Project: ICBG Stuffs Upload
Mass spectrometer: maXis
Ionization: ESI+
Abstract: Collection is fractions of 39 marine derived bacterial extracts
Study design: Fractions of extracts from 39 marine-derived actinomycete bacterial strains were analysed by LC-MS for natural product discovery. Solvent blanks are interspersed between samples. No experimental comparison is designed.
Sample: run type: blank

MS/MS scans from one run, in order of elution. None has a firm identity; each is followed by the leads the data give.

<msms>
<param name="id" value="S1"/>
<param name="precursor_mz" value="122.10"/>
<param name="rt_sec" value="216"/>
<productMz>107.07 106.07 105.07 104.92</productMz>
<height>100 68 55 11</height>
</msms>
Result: C8H12N+; most likely C8H11N as [M+H]+. No structure assigned.
Candidates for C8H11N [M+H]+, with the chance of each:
N,N-Dimethylaniline, CN(C)c1ccccc1 0.16
3,4-Dimethylaniline, Cc1ccc(N)cc1C 0.07
2,6-Xylidine, Cc1cccc(C)c1N 0.06
2,5-Xylidine, Cc1ccc(C)c(N)c1 0.05
2,4-Dimethylaniline, Cc1ccc(N)c(C)c1 0.04
not listed 0.62

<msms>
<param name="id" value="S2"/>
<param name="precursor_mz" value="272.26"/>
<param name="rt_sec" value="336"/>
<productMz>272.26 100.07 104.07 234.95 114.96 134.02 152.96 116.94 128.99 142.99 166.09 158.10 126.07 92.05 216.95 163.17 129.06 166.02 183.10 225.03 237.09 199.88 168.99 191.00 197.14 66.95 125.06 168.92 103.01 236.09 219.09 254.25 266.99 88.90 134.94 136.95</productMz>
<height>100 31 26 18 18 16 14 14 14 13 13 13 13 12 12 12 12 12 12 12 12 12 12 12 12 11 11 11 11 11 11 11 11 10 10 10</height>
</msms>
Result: Best ion formula, uncertain: C16H34NO2+.

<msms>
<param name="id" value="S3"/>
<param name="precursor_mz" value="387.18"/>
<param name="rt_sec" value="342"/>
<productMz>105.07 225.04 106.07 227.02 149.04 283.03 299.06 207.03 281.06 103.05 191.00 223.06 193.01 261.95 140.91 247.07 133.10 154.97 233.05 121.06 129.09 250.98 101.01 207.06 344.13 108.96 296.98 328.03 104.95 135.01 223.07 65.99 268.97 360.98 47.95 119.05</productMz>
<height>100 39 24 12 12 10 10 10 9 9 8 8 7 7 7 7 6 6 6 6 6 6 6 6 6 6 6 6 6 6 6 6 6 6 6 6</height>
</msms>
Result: [M+H]+ of C22H26O6, probably Cc1ccc(C2OC3COC(c4ccc(C)cc4)OC3C(C(O)CO)O2)cc1.
Candidates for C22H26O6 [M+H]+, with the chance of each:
Cc1ccc(C2OC3COC(c4ccc(C)cc4)OC3C(C(O)CO)O2)cc1 0.72
not listed 0.28

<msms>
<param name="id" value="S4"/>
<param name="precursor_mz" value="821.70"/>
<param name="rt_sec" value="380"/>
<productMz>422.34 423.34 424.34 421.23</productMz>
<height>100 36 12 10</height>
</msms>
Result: Best ion formula, uncertain: C48H98N2NaO2S2+.

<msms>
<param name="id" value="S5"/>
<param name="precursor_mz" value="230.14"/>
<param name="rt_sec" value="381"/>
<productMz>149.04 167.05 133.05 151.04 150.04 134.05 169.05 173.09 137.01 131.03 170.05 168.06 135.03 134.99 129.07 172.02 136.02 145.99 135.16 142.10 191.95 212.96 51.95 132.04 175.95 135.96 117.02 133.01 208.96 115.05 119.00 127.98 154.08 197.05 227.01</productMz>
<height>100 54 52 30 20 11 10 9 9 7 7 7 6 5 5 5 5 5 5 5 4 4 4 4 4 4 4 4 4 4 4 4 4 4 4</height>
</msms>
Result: Likely siloxane background ion. This scan alone may not settle the call.

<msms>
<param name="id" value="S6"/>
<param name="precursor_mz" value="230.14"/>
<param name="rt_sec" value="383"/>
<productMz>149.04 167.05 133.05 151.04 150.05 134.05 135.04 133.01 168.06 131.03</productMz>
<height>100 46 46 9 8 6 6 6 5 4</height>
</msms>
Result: Likely siloxane background ion.

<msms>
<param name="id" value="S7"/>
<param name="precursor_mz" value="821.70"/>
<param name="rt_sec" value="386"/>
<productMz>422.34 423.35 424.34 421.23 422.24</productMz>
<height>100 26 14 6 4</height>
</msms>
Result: Best ion formula, uncertain: C48H98N2NaO2S2+.

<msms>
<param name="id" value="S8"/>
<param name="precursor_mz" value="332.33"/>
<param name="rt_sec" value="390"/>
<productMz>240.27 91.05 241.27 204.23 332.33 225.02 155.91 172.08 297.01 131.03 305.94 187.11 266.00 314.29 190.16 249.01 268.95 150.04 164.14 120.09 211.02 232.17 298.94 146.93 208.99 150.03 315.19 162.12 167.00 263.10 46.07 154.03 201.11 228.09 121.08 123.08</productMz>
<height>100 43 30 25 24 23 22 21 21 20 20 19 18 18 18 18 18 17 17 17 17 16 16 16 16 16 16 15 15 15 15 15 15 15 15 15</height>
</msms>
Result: [M]+ of C23H42N; a weak lead is Benzyl-dimethyl-tetradecylammonium, CCCCCCCCCCCCCC[N+](C)(C)Cc1ccccc1 or something close to it.

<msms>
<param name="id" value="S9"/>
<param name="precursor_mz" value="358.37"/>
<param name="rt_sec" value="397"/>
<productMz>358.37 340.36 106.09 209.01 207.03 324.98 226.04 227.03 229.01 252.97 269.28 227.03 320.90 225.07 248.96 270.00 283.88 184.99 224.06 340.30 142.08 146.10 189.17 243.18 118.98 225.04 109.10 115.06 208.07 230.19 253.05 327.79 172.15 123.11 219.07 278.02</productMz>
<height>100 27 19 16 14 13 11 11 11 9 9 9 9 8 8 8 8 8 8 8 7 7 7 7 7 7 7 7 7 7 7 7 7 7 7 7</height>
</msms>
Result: Best ion formula, uncertain: C22H48NO2+.

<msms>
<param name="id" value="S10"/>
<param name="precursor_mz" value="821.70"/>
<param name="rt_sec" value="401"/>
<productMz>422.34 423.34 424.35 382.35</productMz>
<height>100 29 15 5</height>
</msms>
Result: Best ion formula, uncertain: C48H98N2NaO2S2+.

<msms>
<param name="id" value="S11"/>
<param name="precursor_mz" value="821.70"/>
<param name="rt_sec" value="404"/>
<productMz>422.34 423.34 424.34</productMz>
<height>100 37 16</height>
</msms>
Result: Best ion formula, uncertain: C48H98N2NaO2S2+.

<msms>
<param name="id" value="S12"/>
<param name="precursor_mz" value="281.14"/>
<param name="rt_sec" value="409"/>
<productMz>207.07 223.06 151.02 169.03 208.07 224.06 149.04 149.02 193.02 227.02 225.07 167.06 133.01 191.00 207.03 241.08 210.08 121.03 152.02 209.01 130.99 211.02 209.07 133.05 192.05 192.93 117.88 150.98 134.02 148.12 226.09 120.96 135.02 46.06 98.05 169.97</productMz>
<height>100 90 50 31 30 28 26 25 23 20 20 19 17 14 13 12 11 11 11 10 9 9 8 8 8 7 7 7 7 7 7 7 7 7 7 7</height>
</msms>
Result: Likely siloxane background ion.

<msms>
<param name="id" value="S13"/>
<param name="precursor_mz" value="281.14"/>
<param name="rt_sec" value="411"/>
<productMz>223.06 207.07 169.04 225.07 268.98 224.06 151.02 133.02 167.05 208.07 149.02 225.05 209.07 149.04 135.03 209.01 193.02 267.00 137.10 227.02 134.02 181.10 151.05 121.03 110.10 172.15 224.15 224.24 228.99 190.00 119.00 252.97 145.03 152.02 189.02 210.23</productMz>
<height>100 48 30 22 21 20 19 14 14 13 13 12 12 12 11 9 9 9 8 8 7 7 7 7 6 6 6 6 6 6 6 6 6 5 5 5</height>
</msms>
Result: Likely siloxane background ion. This scan alone may not settle the call.

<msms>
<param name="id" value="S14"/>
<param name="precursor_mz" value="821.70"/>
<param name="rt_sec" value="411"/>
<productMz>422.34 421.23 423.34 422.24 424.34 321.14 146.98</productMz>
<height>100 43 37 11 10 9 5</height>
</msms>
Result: Best ion formula, uncertain: C48H98N2NaO2S2+.

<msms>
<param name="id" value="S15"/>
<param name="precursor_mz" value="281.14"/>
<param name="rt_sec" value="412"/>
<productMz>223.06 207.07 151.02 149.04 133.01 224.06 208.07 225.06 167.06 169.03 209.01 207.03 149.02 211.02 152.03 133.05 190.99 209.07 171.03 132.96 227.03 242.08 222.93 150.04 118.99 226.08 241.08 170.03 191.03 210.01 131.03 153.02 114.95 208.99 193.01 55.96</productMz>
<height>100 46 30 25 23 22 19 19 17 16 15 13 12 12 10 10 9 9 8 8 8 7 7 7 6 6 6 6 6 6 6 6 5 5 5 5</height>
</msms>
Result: Likely siloxane background ion. This scan alone may not settle the call.

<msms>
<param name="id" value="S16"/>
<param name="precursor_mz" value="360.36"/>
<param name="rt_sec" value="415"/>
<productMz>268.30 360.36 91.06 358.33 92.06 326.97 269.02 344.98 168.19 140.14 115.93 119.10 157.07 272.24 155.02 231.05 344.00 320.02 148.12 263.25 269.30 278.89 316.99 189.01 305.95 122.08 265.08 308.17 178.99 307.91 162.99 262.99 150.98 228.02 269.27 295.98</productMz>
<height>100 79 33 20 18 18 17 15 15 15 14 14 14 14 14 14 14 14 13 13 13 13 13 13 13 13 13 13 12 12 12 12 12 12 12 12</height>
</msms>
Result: [M]+ of C25H46N; a weak lead is Cetalkonium, CCCCCCCCCCCCCCCC[N+](C)(C)Cc1ccccc1 or something close to it.
